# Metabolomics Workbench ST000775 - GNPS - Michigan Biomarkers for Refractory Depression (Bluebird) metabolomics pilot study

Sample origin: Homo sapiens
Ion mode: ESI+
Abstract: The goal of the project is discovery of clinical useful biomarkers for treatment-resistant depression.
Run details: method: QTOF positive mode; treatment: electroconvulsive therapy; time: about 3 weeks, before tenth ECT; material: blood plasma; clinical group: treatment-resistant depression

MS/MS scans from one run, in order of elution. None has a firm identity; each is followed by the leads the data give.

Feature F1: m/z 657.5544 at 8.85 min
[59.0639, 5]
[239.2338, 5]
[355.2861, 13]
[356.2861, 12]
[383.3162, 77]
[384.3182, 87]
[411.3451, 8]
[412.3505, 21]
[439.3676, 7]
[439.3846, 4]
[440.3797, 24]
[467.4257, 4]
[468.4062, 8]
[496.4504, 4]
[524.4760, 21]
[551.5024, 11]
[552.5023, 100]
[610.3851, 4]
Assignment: Tentative composition C41H78KO3+. Another ion of the same compound would help confirm this. Estimated probability 0.71.

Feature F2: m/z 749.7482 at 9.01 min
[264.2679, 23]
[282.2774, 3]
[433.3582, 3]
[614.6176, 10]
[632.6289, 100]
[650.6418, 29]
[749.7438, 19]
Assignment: Tentative formulas, best first: C53H97O+ (48% of fragment height). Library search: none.

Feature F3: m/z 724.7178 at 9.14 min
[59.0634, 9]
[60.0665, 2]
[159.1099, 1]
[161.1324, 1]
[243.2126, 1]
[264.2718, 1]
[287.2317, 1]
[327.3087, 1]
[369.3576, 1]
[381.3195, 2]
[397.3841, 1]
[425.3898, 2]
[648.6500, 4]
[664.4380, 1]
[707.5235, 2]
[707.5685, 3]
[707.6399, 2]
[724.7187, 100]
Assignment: Low-mass fragments fit 161.1324 C12H17+. No confident formula. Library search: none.

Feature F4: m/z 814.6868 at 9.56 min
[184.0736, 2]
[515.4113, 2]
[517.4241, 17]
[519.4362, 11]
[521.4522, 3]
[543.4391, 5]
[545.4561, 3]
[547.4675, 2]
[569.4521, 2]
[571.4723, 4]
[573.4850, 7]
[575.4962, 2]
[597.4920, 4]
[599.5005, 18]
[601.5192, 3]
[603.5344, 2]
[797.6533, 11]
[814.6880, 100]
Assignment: Ion formula C51H92NO6+; adduct and structure open.

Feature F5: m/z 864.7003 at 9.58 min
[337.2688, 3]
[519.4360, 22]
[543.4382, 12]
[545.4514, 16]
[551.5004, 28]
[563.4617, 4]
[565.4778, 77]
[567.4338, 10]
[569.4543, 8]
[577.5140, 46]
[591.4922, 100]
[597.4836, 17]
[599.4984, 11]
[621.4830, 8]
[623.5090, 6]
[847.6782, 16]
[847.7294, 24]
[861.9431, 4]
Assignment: Losses from the precursor: NH3 to 847.6782. Ion formula C55H94NO6+; adduct and structure open. A better scan would help confirm this.

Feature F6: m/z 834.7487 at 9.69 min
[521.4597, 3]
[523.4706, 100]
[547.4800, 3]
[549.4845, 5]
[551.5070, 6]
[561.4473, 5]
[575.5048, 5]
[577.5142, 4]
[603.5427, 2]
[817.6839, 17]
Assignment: Tentative composition C52H100NO6+. Estimated probability 0.63.

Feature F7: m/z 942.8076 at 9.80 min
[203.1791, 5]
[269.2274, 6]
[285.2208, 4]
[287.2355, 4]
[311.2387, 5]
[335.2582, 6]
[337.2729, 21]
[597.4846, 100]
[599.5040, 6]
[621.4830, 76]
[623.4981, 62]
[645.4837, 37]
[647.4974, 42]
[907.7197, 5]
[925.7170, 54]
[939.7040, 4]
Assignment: Ion formula C57H109NNaO7+; adduct and structure open. Another ion of the same compound would help confirm this.

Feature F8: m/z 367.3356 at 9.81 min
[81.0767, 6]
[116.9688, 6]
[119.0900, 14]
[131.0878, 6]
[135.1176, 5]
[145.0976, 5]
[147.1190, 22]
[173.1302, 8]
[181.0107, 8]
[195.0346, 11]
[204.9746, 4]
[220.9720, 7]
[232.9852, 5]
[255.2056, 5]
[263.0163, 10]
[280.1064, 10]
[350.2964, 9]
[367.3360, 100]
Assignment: Low-mass fragments fit 135.1176 C10H15+. No confident formula. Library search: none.

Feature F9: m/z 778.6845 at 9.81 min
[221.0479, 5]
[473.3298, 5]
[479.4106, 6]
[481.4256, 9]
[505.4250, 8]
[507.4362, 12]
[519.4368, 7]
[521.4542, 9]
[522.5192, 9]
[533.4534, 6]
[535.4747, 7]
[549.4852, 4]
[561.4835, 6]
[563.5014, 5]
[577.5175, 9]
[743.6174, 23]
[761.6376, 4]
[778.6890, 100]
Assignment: Ion formula C48H92NO6+; adduct and structure open.

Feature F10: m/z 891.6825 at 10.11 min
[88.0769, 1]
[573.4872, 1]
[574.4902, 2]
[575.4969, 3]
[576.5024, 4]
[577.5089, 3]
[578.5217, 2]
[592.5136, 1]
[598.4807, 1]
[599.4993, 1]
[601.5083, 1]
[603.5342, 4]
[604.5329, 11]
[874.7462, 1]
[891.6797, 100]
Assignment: Tentative composition C55H96KO6+.

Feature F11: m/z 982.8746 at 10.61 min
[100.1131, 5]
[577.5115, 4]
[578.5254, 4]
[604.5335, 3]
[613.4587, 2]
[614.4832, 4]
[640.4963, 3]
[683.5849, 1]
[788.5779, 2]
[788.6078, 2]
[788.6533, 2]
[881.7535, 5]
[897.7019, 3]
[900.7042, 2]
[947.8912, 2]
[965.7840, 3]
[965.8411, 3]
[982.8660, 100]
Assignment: Low-mass fragments fit 100.1131 C6H14N+. No confident formula. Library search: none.

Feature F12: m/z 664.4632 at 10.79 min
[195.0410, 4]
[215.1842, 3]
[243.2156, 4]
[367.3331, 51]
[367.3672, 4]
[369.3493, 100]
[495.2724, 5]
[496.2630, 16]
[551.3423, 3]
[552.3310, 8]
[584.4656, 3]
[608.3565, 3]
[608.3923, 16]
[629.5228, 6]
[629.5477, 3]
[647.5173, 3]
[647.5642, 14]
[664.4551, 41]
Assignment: Tentative composition C34H66NO11+. This spectrum alone may not be enough to confirm it.

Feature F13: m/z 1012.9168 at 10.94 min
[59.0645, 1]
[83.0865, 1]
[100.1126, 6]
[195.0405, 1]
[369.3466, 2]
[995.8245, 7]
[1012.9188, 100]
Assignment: Low-mass fragments fit 100.1126 C6H14N+, 83.0865 C6H11+. No confident formula. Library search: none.

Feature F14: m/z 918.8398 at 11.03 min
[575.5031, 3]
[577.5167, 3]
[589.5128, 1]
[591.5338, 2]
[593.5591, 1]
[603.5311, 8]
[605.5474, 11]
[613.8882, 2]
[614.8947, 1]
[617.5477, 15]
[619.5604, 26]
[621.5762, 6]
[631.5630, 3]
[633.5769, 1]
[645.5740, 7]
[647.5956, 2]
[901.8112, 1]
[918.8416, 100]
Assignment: Tentative composition C58H110NO6+. What was isolated is the M+2 isotope of that ion.

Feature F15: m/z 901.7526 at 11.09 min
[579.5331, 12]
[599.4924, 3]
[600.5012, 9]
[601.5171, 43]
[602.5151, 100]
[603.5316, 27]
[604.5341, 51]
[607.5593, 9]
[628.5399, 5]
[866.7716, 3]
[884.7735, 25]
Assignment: Tentative composition C55H106KO6+. Another ion of the same compound would help confirm this.

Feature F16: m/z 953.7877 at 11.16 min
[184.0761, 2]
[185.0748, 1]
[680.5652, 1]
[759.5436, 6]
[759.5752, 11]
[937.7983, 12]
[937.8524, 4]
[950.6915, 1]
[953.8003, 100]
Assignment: Ion formula C59H110KO6+; adduct and structure open. Another ion of the same compound would help confirm this.

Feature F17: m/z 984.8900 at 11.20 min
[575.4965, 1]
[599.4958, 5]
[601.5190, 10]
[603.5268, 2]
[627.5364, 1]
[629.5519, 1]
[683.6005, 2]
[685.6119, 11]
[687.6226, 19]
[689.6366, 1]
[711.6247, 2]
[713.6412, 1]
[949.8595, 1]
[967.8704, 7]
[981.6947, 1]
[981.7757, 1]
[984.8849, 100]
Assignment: Losses from the precursor: NH3 to 967.8704. No confident formula. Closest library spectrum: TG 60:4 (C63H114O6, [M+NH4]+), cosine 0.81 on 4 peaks; too weak to name it.

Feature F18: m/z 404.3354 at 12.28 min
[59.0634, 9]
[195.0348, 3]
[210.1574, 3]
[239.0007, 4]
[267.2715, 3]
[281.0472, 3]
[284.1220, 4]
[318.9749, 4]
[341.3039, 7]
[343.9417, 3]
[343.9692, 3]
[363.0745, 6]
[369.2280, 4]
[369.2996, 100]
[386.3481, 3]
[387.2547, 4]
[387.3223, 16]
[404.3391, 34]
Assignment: Losses from the precursor: H2O + NH3 to 369.2996. Tentative formulas, best first: C22H46NO5+ (26% of fragment height). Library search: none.

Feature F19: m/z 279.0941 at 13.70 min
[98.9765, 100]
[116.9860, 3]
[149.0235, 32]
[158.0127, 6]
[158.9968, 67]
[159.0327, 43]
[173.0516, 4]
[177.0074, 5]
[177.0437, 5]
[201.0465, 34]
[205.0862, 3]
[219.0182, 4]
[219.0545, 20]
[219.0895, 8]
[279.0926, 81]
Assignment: Ion formula C18H16OP+; adduct and structure open. Some main peaks are unassigned, so the spectrum may be mixed.

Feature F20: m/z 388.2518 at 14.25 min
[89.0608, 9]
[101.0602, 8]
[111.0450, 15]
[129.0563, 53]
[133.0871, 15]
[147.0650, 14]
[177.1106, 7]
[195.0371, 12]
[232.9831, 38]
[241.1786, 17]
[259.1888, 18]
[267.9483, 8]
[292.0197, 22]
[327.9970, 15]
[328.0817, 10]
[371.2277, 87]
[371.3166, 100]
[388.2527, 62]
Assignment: Losses from the precursor: NH3 to 371.2277. Tentative composition C16H38NO9+.

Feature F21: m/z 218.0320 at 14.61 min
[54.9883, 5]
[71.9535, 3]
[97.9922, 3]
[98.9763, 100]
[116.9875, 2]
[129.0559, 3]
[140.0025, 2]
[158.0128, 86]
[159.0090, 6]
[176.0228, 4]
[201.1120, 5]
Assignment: Likely calcium adduct ion: CaC6H12NO5+. Estimated probability 0.62.

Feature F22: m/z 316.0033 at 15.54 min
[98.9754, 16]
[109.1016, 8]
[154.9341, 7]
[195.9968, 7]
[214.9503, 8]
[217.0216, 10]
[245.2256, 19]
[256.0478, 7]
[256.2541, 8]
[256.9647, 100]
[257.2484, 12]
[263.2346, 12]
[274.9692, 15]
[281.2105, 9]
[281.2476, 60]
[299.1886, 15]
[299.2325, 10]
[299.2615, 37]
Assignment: Low-mass fragments fit 109.1016 C8H13+. No confident formula. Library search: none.

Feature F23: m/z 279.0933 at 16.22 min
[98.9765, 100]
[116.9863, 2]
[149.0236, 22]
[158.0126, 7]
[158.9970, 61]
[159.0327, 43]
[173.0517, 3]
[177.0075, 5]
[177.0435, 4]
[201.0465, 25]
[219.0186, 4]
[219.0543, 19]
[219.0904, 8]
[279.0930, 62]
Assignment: Ion formula C18H16OP+; adduct and structure open. Some main peaks are unassigned, so the spectrum may be mixed.

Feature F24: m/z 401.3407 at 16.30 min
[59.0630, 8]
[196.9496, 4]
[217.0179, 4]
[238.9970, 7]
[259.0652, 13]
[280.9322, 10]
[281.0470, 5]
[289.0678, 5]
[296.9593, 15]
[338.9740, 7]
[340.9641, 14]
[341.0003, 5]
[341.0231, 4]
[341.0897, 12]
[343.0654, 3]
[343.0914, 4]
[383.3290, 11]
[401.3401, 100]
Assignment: Tentative composition C27H45O2+.

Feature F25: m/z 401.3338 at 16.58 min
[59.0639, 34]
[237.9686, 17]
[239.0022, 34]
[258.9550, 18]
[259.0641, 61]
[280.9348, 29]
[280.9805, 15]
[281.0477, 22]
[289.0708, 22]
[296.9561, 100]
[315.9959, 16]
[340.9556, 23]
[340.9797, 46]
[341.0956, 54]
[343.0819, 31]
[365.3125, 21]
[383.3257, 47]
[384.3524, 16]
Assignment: Losses from the precursor: H2O to 383.3257. No confident formula. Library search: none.
